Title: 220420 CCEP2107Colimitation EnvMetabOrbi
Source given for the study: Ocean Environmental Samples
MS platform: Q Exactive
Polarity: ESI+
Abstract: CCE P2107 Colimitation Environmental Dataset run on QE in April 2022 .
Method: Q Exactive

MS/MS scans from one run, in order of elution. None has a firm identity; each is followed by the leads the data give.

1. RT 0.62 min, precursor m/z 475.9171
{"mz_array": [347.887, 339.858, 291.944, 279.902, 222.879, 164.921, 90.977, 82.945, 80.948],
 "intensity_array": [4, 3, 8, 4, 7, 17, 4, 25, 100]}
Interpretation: Likely inorganic or metal-containing ion.

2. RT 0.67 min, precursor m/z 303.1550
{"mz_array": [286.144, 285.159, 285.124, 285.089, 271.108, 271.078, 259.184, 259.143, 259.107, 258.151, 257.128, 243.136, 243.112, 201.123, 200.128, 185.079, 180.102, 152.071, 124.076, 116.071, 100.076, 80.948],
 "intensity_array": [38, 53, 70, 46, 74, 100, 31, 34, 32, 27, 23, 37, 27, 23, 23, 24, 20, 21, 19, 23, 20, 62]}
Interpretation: Ion formula probably C13H23N2O6+. Another ion of the same compound would help confirm this.

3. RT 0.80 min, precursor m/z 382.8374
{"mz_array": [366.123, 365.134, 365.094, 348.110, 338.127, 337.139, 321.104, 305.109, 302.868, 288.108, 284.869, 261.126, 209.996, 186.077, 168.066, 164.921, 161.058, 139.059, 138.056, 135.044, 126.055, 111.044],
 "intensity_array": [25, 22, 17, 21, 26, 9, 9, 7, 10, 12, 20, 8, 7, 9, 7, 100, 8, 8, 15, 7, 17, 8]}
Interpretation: Fragments with one fitting formula: 168.066 C8H10NO3+, 138.056 C7H8NO2+, 126.055 C6H8NO2+, 111.044 C6H7O2+. No formula scored well. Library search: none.
